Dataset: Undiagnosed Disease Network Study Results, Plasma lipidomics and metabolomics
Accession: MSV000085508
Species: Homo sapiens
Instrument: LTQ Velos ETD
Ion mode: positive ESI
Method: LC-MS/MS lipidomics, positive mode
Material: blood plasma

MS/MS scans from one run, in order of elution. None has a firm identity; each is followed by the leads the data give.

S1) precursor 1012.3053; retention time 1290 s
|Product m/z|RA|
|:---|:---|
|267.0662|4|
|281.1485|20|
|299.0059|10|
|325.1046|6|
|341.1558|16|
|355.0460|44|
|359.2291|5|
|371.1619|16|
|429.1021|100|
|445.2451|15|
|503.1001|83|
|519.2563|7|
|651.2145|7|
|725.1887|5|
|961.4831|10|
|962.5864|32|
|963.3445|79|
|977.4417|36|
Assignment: Reads as siloxane background ion. This scan alone may not settle the call.

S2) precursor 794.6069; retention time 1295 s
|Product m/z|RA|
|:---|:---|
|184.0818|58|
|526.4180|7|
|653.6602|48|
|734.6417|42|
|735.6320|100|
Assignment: Ion formula C44H86NNaO7P+; adduct and structure open. This scan alone may not settle the call.

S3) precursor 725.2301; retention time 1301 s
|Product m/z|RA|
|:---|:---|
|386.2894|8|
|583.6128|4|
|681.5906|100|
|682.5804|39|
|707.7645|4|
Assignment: Tentative composition C33H41O18+. This scan alone may not settle the call. Much of the strong signal is not assigned to this ion.

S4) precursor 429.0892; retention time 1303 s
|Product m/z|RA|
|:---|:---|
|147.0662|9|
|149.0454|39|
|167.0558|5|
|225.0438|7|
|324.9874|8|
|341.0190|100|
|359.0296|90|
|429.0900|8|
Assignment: Reads as siloxane background ion.

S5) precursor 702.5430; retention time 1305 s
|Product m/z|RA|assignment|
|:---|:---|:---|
|313.2984|4||
|339.3372|25||
|364.2599|100|C18H39NO4P+|
|390.3015|25||
|392.2942|3||
|684.5834|18||
Assignment: Ion formula C39H77NO7P+; adduct and structure open. Class: Glycerophospholipids. This scan alone may not settle the call.

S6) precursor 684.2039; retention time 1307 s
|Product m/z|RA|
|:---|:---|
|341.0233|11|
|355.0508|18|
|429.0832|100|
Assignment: Reads as siloxane background ion. This scan alone may not settle the call.

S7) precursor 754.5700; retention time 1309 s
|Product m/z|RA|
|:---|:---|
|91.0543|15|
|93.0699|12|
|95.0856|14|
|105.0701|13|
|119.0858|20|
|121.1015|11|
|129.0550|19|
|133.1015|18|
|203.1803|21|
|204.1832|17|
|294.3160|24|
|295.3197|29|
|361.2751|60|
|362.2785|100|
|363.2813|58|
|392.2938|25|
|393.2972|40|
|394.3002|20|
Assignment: Low-mass fragments fit 133.1015 C10H13+, 129.0550 C6H9O3+, 121.1015 C9H13+, 119.0858 C9H11+, 105.0701 C8H9+, 95.0856 C7H11+, 93.0699 C7H9+, 91.0543 C7H7+.

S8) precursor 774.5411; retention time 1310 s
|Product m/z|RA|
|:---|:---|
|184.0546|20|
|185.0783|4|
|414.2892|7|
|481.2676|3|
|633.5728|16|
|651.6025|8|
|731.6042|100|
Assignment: Tentative composition C43H78NNaO7P+. This ion alone may not settle the call. Much of the strong signal is not assigned to this ion.

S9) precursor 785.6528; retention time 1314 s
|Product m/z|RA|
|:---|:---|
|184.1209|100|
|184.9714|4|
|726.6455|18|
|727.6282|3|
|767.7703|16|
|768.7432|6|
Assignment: Likely the lipid SM 40:2;O2 (C45H89N2O6P, [M+H]+).

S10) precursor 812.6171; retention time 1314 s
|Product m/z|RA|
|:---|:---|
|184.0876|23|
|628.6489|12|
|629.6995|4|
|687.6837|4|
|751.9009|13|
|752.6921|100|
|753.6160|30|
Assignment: Tentative composition C46H87NO8P+. Much of the strong signal is not assigned to this ion.

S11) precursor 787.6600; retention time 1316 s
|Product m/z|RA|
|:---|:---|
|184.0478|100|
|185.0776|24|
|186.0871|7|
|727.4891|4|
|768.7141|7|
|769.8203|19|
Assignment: Tentative composition C45H90N2O6P+. What was isolated is the M+2 isotope of that ion.

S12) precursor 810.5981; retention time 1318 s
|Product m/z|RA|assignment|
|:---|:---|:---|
|146.9824|100|C2H5NaO4P+|
|184.0741|50||
|467.2552|6|C23H41NaO6P+|
|605.5528|47||
|606.5566|13||
|627.5341|74||
|628.5388|20||
|751.5268|24|C41H77NaO8P+ (loss of C3H9N)|
|752.5325|7||
|810.6022|9|precursor|
Assignment: Ion formula C44H86NNaO8P+; adduct and structure open. This scan alone may not settle the call.

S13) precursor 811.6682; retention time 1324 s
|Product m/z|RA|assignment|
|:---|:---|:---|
|184.0997|100|C12H12N2+•|
|184.9717|6||
|628.5744|4||
|751.7286|6||
|752.6068|26|C45H85O6P+•|
|753.5581|7||
|793.7087|15||
|794.6792|10||
Assignment: Likely the lipid SM 42:3;O2 (C47H91N2O6P, [M+H]+). This scan alone may not settle the call.

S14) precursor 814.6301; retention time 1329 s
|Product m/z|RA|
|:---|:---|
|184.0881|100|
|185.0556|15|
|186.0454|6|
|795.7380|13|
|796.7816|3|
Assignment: Likely formula C46H88NO8P ([M+H]+, ion C46H89NO8P+). This scan alone may not settle the call.

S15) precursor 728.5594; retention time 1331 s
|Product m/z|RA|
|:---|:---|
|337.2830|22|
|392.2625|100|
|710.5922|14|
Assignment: Likely the lipid PE 36:1 (C41H80NO8P, [M+H-H2O]+). This scan alone may not settle the call.

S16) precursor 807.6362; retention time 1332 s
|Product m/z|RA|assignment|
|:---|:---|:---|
|146.9824|12|C2H5NaO4P+|
|624.5709|100||
|625.5750|20||
|748.5645|39|C42H80NNaO6P+ (loss of C3H9N)|
|749.5684|9||
|807.6383|3|precursor|
Assignment: Tentatively the lipid SM 40:2;O2 (C45H89N2O6P, [M+Na]+).

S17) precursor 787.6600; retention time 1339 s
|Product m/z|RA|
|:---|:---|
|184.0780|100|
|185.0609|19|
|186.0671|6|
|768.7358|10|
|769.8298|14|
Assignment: Tentative composition C45H90N2O6P+. What was isolated is the M+2 isotope of that ion.

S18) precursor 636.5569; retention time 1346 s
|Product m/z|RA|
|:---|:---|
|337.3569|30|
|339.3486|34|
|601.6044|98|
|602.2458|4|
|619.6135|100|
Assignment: Reads as inorganic or metal-containing ion.

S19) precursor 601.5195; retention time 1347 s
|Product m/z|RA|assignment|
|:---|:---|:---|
|93.0699|4|C7H9+|
|95.0856|22|C7H11+|
|97.1013|7|C7H13+|
|107.0857|5|C8H11+|
|109.1014|16|C8H13+|
|121.1016|12|C9H13+|
|123.1172|10|C9H15+|
|135.1174|11|C10H15+|
|137.1330|5|C10H17+|
|149.1330|7|C11H17+|
|163.1489|5|C12H19+|
|245.2274|5|C18H29+|
|247.2430|4|C18H31+|
|263.2379|14|C18H31O+|
|265.2535|9|C18H33O+|
|527.4841|8|C36H63O2+ (loss of C3H6O2)|
|545.4951|14|C36H65O3+ (loss of C3H4O)|
|601.5209|100|precursor|
Assignment: Tentative composition C39H69O4+.

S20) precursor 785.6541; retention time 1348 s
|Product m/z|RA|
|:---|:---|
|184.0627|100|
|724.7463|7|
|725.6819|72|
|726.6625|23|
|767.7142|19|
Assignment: Likely the lipid SM 40:2;O2 (C45H89N2O6P, [M+H]+).

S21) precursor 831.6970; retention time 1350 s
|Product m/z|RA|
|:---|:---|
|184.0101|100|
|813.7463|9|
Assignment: Tentative composition C47H96N2O7P+. This scan alone may not settle the call.

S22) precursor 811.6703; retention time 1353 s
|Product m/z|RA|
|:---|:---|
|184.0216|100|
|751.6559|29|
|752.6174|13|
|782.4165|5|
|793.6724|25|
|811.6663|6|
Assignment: Tentative composition C47H92N2O6P+. This scan alone may not settle the call. Much of the strong signal is not assigned to this ion.

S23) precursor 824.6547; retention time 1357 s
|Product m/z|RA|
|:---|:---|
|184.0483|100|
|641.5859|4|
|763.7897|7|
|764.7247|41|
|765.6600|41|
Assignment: Tentative composition C48H91NO7P+. This scan alone may not settle the call.

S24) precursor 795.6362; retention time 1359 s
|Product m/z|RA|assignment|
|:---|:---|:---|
|146.9824|17|C2H5NaO4P+|
|572.5782|3||
|612.5709|100||
|613.5751|26||
|736.5643|35|C41H80NNaO6P+ (loss of C3H9N)|
|737.5680|10||
Assignment: Likely formula C44H89N2O6P ([M+Na]+, ion C44H89N2NaO6P+). Class: Sphingolipids.

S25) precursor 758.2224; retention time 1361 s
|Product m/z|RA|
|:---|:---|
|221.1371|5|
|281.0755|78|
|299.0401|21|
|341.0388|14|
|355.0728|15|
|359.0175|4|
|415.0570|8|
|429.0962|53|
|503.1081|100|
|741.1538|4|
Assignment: Reads as siloxane background ion. This scan alone may not settle the call.
